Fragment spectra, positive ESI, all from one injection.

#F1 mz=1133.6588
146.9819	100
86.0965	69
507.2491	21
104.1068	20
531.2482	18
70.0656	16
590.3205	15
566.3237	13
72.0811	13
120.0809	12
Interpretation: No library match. No formula scored well. By mass alone: 104.1068 C5H14NO+, 86.0965 C5H12N+, 72.0811 C4H10N+, 70.0656 C4H8N+. RT 355 s.

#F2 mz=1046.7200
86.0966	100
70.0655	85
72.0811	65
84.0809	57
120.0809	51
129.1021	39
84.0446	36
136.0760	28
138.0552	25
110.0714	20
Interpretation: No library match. No formula scored well. By mass alone: 138.0552 C7H8NO2+, 136.0760 C8H10NO+, 110.0714 C5H8N3+, 86.0966 C5H12N+, 84.0809 C5H10N+, 84.0446 C4H6NO+, 72.0811 C4H10N+, 70.0655 C4H8N+. RT 304 s.

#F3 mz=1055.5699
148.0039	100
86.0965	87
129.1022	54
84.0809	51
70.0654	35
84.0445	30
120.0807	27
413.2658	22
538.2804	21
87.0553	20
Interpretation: Tentative composition C52H90N2NaO14S2+. What was isolated is the M+2 isotope of that ion. RT 250 s.

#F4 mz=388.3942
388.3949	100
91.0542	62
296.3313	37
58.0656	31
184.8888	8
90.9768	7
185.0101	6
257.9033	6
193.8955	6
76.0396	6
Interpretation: Ion formula C27H50N+; adduct and structure open. This scan alone may not settle the call. RT 477 s.
Peak assignments: 58.0656 = C3H8N+ | 91.0542 = C7H7+ | 296.3313 = C20H42N+ (loss of C7H8) | 388.3949 = precursor

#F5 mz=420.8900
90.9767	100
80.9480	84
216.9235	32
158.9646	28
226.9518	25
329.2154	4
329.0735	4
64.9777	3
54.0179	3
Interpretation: Reads as inorganic or metal-containing ion. RT 705 s.

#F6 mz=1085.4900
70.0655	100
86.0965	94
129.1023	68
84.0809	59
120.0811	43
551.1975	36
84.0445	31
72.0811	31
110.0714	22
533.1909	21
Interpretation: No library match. No formula scored well. By mass alone: 110.0714 C5H8N3+, 86.0965 C5H12N+, 84.0809 C5H10N+, 84.0445 C4H6NO+, 72.0811 C4H10N+, 70.0655 C4H8N+. RT 256 s.

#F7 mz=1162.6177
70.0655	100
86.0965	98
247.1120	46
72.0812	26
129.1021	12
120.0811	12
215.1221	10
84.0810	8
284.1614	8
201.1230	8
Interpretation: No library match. No formula scored well. By mass alone: 86.0965 C5H12N+, 84.0810 C5H10N+, 72.0812 C4H10N+, 70.0655 C4H8N+. RT 233 s.

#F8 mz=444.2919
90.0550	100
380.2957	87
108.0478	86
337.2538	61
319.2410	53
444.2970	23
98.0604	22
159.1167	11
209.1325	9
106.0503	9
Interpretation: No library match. No formula scored well. By mass alone: 159.1167 C12H15+, 106.0503 C3H8NO3+, 98.0604 C5H8NO+, 90.0550 C3H8NO2+. RT 259 s.

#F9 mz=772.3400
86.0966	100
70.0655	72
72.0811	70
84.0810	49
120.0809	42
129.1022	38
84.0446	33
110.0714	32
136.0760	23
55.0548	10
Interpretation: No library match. No formula scored well. By mass alone: 136.0760 C8H10NO+, 110.0714 C5H8N3+, 86.0966 C5H12N+, 84.0810 C5H10N+, 84.0446 C4H6NO+, 72.0811 C4H10N+, 70.0655 C4H8N+, 55.0548 C4H7+. RT 280 s.

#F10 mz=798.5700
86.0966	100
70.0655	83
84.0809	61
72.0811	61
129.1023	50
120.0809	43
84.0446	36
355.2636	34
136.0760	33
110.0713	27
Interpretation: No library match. No formula scored well. By mass alone: 136.0760 C8H10NO+, 110.0713 C5H8N3+, 86.0966 C5H12N+, 84.0809 C5H10N+, 84.0446 C4H6NO+, 72.0811 C4H10N+, 70.0655 C4H8N+. RT 302 s.

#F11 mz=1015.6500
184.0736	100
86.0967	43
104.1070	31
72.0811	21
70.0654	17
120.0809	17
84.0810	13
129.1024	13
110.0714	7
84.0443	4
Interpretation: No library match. No formula scored well. By mass alone: 110.0714 C5H8N3+, 104.1070 C5H14NO+, 86.0967 C5H12N+, 84.0810 C5H10N+, 72.0811 C4H10N+, 70.0654 C4H8N+. RT 363 s.

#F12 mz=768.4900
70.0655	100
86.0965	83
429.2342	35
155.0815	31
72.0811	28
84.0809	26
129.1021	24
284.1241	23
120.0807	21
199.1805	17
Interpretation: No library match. No formula scored well. By mass alone: 155.0815 C7H11N2O2+, 86.0965 C5H12N+, 84.0809 C5H10N+, 72.0811 C4H10N+, 70.0655 C4H8N+. RT 238 s.

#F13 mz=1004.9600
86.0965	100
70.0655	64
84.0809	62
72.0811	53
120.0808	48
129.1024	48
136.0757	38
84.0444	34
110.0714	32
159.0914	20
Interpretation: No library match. No formula scored well. By mass alone: 159.0914 C10H11N2+, 136.0757 C8H10NO+, 110.0714 C5H8N3+, 86.0965 C5H12N+, 84.0809 C5H10N+, 84.0444 C4H6NO+, 72.0811 C4H10N+, 70.0655 C4H8N+. RT 274 s.

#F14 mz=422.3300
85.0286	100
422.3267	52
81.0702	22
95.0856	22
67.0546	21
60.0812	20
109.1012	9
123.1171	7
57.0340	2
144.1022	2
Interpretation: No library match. Tentative formulas, best first: C22H48NO4S+ (score 0.22, explains 91%). By mass alone: 123.1171 C9H15+, 109.1012 C8H13+, 95.0856 C7H11+, 85.0286 C4H5O2+, 81.0702 C6H9+, 67.0546 C5H7+, 60.0812 C3H10N+. RT 356 s.

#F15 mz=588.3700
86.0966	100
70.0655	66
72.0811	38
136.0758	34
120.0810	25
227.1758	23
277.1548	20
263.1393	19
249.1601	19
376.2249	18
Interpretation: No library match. No formula scored well. By mass alone: 136.0758 C8H10NO+, 86.0966 C5H12N+, 72.0811 C4H10N+, 70.0655 C4H8N+. RT 229 s.

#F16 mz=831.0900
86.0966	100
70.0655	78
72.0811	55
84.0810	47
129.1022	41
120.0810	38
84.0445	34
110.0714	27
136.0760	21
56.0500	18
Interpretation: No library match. No formula scored well. By mass alone: 136.0760 C8H10NO+, 110.0714 C5H8N3+, 86.0966 C5H12N+, 84.0810 C5H10N+, 84.0445 C4H6NO+, 72.0811 C4H10N+, 70.0655 C4H8N+, 56.0500 C3H6N+. RT 313 s.

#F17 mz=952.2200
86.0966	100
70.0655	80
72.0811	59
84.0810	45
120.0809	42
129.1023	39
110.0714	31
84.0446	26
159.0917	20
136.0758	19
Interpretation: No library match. No formula scored well. By mass alone: 159.0917 C10H11N2+, 136.0758 C8H10NO+, 110.0714 C5H8N3+, 86.0966 C5H12N+, 84.0810 C5H10N+, 84.0446 C4H6NO+, 72.0811 C4H10N+, 70.0655 C4H8N+. RT 276 s.

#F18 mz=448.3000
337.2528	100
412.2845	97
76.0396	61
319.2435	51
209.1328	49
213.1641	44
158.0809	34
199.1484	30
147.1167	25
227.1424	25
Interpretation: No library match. No formula scored well. By mass alone: 147.1167 C11H15+, 76.0396 C2H6NO2+. RT 266 s.

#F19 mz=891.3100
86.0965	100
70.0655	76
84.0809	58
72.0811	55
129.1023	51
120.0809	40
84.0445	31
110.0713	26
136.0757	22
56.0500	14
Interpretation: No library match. No formula scored well. By mass alone: 136.0757 C8H10NO+, 110.0713 C5H8N3+, 86.0965 C5H12N+, 84.0809 C5H10N+, 84.0445 C4H6NO+, 72.0811 C4H10N+, 70.0655 C4H8N+, 56.0500 C3H6N+. RT 267 s.

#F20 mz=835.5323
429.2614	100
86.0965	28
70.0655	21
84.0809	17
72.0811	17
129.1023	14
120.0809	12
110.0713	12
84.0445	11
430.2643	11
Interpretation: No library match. No formula scored well. By mass alone: 110.0713 C5H8N3+, 86.0965 C5H12N+, 84.0809 C5H10N+, 84.0445 C4H6NO+, 72.0811 C4H10N+, 70.0655 C4H8N+. RT 272 s.

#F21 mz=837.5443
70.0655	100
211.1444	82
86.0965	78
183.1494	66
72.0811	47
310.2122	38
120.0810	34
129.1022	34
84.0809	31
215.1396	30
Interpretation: Tentative composition C41H73N8O10+. RT 234 s.
Peak assignments: 70.0655 = C4H8N+ | 72.0811 = C4H10N+ | 84.0809 = C5H10N+ | 86.0965 = C5H12N+ | 183.1494 = C10H19N2O+ | 211.1444 = C11H19N2O2+ | 215.1396 = C10H19N2O3+ | 310.2122 = C16H28N3O3+

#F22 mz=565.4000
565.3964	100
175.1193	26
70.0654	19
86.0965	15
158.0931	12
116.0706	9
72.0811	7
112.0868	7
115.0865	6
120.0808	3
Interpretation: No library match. No formula scored well. By mass alone: 116.0706 C5H10NO2+, 115.0865 C5H11N2O+, 112.0868 C5H10N3+, 86.0965 C5H12N+, 72.0811 C4H10N+, 70.0654 C4H8N+. RT 241 s.

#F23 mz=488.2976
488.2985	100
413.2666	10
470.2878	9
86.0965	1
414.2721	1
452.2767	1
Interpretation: Likely glycocholic acid, CC(CCC(=O)NCC(=O)O)C1CCC2C3C(O)CC4CC(O)CCC4(C)C3CC(O)C12C or a close isomer (C26H43NO6, [M+Na]+). RT 265 s.
Peak assignments: 86.0965 = C5H12N+ | 413.2666 = C24H38NaO4+ (loss of C2H5NO2) | 470.2878 = C26H41NNaO5+ (loss of H2O) | 488.2985 = precursor

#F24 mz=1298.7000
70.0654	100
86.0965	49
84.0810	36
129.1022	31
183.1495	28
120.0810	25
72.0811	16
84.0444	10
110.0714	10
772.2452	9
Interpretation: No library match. No formula scored well. By mass alone: 110.0714 C5H8N3+, 86.0965 C5H12N+, 84.0810 C5H10N+, 84.0444 C4H6NO+, 72.0811 C4H10N+, 70.0654 C4H8N+. RT 240 s.

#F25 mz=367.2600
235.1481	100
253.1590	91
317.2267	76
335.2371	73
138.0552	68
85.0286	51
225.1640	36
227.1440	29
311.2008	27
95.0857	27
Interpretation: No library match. No formula scored well. By mass alone: 138.0552 C7H8NO2+, 95.0857 C7H11+, 85.0286 C4H5O2+. RT 315 s.

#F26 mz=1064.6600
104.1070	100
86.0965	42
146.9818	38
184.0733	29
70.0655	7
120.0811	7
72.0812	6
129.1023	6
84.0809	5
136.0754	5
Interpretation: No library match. No formula scored well. By mass alone: 104.1070 C5H14NO+, 86.0965 C5H12N+, 72.0812 C4H10N+, 70.0655 C4H8N+. RT 374 s.

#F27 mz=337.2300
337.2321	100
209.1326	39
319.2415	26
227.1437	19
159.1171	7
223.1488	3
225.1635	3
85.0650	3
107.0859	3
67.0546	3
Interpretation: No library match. No formula scored well. By mass alone: 159.1171 C12H15+, 107.0859 C8H11+, 85.0650 C5H9O+, 67.0546 C5H7+. RT 326 s.

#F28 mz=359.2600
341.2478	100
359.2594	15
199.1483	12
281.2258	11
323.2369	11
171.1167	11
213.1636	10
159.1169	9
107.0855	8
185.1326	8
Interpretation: Likely Norcholic acid, CC(CC(=O)O)C1CCC2C3C(O)CC4CC(O)CCC4(C)C3CC(O)C12C (C23H38O5, [M+H-2H2O]+). Likely class: Steroids and steroid derivatives. RT 270 s.
Structure candidates for C23H38O5 [M+H-2H2O]+, most likely first: Norcholic acid, CC(CC(=O)O)C1CCC2C3C(O)CC4CC(O)CCC4(C)C3CC(O)C12C 79% | Noravicholic acid, CC(CC(=O)O)C1C(O)CC2C3C(O)CC4CC(O)CCC4(C)C3CCC21C 5% | something else 16%
Peak assignments: 107.0855 = C8H11+ | 159.1169 = C12H15+ | 171.1167 = C13H15+ | 185.1326 = C14H17+ | 199.1483 = C15H19+ | 213.1636 = C16H21+ | 281.2258 = C21H29+ (loss of C2H6O3) | 323.2369 = C23H31O+ (loss of 2 H2O) | 341.2478 = C23H33O2+ (loss of H2O) | 359.2594 = precursor

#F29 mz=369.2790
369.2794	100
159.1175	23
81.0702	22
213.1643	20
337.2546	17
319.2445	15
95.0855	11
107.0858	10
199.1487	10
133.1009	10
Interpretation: Likely formula C25H40O4 ([M+H-2H2O]+, ion C25H37O2+). RT 361 s.
Peak assignments: 81.0702 = C6H9+ | 95.0855 = C7H11+ | 107.0858 = C8H11+ | 133.1009 = C10H13+ | 159.1175 = C12H15+ | 199.1487 = C15H19+ | 213.1643 = C16H21+ | 369.2794 = precursor

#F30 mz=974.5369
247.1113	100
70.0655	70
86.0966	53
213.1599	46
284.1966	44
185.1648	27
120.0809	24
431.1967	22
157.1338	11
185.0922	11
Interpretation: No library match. No formula scored well. By mass alone: 157.1338 C8H17N2O+, 86.0966 C5H12N+, 70.0655 C4H8N+. RT 228 s.

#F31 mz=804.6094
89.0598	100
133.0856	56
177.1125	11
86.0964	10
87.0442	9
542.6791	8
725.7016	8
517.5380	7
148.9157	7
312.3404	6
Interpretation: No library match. No formula scored well. By mass alone: 89.0598 C4H9O2+, 87.0442 C4H7O2+, 86.0964 C5H12N+. RT 448 s.

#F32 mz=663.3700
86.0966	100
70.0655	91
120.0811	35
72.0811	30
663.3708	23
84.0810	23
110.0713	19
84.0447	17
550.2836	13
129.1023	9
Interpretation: Likely formula C30H52N6O9 ([M+Na]+, ion C30H52N6NaO9+). This ion alone may not settle the call. RT 227 s.
Peak assignments: 70.0655 = C4H8N+ | 72.0811 = C4H10N+ | 84.0447 = C4H6NO+ | 84.0810 = C5H10N+ | 86.0966 = C5H12N+ | 110.0713 = C5H8N3+ | 550.2836 = C24H41N5NaO8+ | 663.3708 = precursor

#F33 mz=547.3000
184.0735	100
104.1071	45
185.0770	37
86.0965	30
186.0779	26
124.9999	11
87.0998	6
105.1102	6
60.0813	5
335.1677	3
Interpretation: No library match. No formula scored well. By mass alone: 104.1071 C5H14NO+, 86.0965 C5H12N+, 60.0813 C3H10N+. RT 356 s.

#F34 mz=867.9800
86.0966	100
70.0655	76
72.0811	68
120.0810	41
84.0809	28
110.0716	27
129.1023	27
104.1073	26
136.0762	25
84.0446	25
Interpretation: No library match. No formula scored well. By mass alone: 136.0762 C8H10NO+, 104.1073 C5H14NO+, 86.0966 C5H12N+, 84.0809 C5H10N+, 84.0446 C4H6NO+, 72.0811 C4H10N+, 70.0655 C4H8N+. RT 355 s.

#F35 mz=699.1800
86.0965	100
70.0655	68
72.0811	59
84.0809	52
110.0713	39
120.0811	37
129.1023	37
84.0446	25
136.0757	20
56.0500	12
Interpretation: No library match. Tentative formulas, best first: C19H35N6O22+ (score 0.20, explains 95%). By mass alone: 136.0757 C8H10NO+, 110.0713 C5H8N3+, 86.0965 C5H12N+, 84.0809 C5H10N+, 84.0446 C4H6NO+, 72.0811 C4H10N+, 70.0655 C4H8N+, 56.0500 C3H6N+. RT 278 s.

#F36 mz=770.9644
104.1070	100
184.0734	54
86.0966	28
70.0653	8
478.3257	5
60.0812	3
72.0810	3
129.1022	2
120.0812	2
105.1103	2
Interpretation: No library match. No formula scored well. By mass alone: 104.1070 C5H14NO+, 86.0966 C5H12N+, 70.0653 C4H8N+. RT 369 s.

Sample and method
Source: Mus musculus
Instrument: Q Exactive
Extract: methanol-water (1:1)
Method: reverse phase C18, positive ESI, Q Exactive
Title: ABX 3D Mouse Plates 1-16
